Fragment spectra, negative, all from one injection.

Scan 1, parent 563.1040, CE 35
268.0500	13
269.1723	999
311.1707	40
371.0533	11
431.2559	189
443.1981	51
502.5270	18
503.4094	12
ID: Tentative formulas, best first: C17H29N2O15P2- 0.16. Observed at 50.1 min.

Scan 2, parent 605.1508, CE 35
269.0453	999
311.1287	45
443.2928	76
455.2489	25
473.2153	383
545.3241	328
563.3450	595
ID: Tentative composition C28H29O15-. Some main peaks are unassigned, so the spectrum may be mixed. Observed at 50.4 min.

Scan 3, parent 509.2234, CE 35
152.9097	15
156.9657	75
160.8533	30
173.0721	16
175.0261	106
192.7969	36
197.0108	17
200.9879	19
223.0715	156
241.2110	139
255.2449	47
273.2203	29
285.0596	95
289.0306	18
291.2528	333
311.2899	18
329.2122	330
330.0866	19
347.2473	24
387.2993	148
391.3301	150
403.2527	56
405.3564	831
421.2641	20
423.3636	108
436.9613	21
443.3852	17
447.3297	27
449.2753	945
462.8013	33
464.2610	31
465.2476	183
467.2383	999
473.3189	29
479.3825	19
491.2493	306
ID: Tentative composition C22H37O13-. Some main peaks are unassigned, so the spectrum may be mixed. Observed at 50.3 min.

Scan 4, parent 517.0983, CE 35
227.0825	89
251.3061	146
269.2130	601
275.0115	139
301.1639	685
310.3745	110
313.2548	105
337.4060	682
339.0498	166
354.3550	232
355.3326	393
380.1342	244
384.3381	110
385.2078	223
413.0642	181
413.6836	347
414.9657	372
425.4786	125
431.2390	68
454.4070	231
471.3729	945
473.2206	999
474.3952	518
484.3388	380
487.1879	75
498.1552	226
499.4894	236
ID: Tentative composition C24H21O13-. Some main peaks are unassigned, so the spectrum may be mixed. Observed at 50.4 min.

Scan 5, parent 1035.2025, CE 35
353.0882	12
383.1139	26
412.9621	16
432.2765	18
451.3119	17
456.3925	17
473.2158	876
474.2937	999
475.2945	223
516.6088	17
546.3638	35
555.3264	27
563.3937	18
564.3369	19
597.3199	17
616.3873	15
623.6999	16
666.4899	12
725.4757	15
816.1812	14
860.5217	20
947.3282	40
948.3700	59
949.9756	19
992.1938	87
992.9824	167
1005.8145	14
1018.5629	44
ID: Tentative composition C48H43O26-. Observed at 50.1 min.

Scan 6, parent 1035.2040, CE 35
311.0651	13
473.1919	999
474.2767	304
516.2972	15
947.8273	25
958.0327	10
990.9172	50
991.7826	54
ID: Tentative composition C48H43O26-. Observed at 50.0 min.
Peak formulas, by exact mass: 473.1919 C36H25O-

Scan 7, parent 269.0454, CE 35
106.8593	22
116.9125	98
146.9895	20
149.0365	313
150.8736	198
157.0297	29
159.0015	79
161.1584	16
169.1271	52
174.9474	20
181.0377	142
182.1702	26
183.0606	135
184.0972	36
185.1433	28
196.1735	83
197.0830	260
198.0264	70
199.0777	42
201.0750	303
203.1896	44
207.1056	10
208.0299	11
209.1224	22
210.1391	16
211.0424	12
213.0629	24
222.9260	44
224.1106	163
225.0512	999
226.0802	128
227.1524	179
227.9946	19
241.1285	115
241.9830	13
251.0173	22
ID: Tentative composition C15H9O5-. Some main peaks are unassigned, so the spectrum may be mixed. Observed at 50.0 min.

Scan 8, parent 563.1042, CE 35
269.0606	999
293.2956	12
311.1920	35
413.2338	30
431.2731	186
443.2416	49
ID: Tentative formulas, best first: C25H23O15- 0.65. Observed at 50.1 min.

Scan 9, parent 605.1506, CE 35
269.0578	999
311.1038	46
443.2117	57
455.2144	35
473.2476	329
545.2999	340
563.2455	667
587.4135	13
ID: Tentative composition C28H29O15-. A better scan would help confirm this. Some main peaks are unassigned, so the spectrum may be mixed. Observed at 50.4 min.

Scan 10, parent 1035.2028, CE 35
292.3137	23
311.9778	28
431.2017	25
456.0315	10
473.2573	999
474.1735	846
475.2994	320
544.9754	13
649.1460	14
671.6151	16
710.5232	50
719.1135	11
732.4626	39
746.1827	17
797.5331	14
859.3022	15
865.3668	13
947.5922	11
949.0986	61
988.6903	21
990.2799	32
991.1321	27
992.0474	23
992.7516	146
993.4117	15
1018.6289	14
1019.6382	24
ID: Tentative composition C48H43O26-. Observed at 50.1 min.

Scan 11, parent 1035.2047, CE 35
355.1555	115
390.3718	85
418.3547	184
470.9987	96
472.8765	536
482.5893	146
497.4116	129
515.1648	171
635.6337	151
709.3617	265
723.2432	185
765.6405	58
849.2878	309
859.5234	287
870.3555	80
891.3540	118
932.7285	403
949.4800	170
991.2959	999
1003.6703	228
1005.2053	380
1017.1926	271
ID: Tentative composition C48H43O26-. A better scan would help confirm this. Some main peaks are unassigned, so the spectrum may be mixed. Observed at 50.4 min.

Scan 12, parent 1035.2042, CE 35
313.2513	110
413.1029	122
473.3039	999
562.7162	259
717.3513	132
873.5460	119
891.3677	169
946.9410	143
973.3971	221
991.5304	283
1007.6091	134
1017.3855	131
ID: Tentative composition C48H43O26-. Some main peaks are unassigned, so the spectrum may be mixed. Observed at 50.0 min.

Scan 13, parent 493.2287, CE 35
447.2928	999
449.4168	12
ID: Tentative composition C22H37O12-. A better scan would help confirm this. Some main peaks are unassigned, so the spectrum may be mixed. Observed at 50.3 min.

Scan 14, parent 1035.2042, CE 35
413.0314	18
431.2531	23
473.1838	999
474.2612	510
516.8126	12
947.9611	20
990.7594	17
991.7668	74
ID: Tentative composition C48H43O26-. Observed at 50.0 min.
Peak formulas, by exact mass: 473.1838 C25H29O9-

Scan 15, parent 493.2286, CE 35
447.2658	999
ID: Tentative composition C22H37O12-. A better scan would help confirm this. Some main peaks are unassigned, so the spectrum may be mixed. Observed at 50.3 min.

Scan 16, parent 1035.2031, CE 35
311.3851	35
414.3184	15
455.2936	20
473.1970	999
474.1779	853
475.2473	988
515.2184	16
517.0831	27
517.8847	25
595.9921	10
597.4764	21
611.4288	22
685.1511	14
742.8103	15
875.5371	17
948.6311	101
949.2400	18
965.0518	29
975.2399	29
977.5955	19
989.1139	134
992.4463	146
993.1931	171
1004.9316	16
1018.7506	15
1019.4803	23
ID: Tentative composition C48H43O26-. Observed at 50.0 min.

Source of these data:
Listed for the study as a whole: Petroselinum crispum, blank sample
Acquired on: LTQ-FT (Thermo Fisher Scientific)
Sample metadata: organism: Petroselinum crispum; cultivar: Paramount; treatment: cultivation shelf grown, 15N labeled; tissue: shoot
Title: LC-MS analysis of parsley
